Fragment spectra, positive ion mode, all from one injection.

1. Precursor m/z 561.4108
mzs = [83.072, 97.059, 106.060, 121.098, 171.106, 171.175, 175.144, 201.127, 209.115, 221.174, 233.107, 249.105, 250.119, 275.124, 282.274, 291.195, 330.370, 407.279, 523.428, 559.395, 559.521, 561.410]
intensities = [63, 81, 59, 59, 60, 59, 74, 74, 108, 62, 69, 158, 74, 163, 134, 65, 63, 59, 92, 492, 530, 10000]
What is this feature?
Ion formula probably C34H57O6+. A better scan would help confirm this. Elutes at 635 s.

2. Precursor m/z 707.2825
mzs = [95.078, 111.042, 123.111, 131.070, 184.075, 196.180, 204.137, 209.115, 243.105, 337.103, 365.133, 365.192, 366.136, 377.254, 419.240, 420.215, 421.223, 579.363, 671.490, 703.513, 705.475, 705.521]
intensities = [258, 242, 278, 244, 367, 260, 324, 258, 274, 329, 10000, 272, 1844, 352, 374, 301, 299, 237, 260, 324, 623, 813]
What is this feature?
Ion formula probably C40H44NaO10+. A better scan would help confirm this. Elutes at 625 s.

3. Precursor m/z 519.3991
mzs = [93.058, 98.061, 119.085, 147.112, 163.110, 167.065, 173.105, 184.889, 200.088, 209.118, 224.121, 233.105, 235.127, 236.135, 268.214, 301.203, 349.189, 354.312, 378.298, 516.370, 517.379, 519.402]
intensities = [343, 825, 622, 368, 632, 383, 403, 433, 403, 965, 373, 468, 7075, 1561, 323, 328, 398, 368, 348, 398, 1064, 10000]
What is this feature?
Fragments with one fitting formula: 147.112 C6H15N2O2+, 119.085 C9H11+. Elutes at 634 s.

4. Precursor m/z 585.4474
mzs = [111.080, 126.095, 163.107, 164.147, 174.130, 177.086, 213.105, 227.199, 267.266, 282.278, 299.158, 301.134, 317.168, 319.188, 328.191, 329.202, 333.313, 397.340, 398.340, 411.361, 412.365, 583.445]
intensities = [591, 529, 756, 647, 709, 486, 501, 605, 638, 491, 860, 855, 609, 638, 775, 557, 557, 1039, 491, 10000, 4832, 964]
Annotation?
Ion formula probably C37H61O5+. A better scan would help confirm this. Elutes at 638 s.
Peaks: 111.080 C7H11O+; 227.199 C14H27O2+; 319.188 C19H27O4+; 333.313 C23H41O+; 411.361 C29H47O+
Candidates for C37H60O5 [M+H]+, with the chance of each: CC1(C)CCC2(C(=O)OCCCCCCC(=O)O)CCC3(C)C(=CCC4C5(C)CCC(O)C(C)(C)C5CCC43C)C2C1 (14%); CC(OC(=O)C(C)(C)C)OC(=O)C12CCC(C)C(C)C1C1=CCC3C4(C)CCC(O)C(C)(C)C4CCC3(C)C1(C)CC2 (6%); Hericene C, CCCCCCCCCCCCCCCCCC(=O)OCc1cc(OC)c(CC=C(C)CCC=C(C)C)c(O)c1C=O (4%); something else (76%)

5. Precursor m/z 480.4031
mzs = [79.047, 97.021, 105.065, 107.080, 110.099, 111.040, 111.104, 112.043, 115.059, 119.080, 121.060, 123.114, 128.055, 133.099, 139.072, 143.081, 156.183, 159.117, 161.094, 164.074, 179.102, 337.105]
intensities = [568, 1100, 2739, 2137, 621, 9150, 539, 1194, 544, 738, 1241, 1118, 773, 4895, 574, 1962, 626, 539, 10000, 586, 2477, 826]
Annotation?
Ion formula probably C29H54NO4+. A better scan would help confirm this. Much of the strong signal is not assigned to this ion. Elutes at 632 s.

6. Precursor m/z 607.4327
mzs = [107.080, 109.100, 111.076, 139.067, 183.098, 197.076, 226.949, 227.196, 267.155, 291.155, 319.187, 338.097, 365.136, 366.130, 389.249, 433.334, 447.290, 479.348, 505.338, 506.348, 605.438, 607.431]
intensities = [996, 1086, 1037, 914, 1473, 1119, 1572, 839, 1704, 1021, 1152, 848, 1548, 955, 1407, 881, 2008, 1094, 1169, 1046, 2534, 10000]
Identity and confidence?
Ion formula probably C37H60NaO5+. Another ion of the same compound would help confirm this. Elutes at 638 s.

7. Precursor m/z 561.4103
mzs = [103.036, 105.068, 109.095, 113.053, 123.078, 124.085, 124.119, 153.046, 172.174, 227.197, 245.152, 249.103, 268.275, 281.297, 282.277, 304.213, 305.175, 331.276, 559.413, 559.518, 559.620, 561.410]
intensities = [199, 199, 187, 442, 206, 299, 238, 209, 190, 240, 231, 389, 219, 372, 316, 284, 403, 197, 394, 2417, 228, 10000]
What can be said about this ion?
Ion formula probably C34H57O6+. A better scan would help confirm this. Elutes at 629 s.

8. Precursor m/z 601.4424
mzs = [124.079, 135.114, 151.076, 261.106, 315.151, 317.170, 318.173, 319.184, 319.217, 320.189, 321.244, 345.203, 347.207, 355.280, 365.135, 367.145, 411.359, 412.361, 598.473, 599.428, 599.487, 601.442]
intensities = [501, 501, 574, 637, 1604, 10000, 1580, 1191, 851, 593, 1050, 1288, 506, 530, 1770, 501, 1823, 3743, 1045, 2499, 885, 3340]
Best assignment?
Ion formula probably C37H61O6+. A better scan would help confirm this. Much of the strong signal is not assigned to this ion. Elutes at 639 s.

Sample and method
Organism or sample type: Homo sapiens
Mass spectrometer: maXis
Study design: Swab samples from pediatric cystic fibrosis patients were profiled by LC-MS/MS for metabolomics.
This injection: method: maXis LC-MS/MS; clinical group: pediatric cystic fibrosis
Project: Pediatric CF samples
Tags: Cystic fibrosis, pediatric
MassIVE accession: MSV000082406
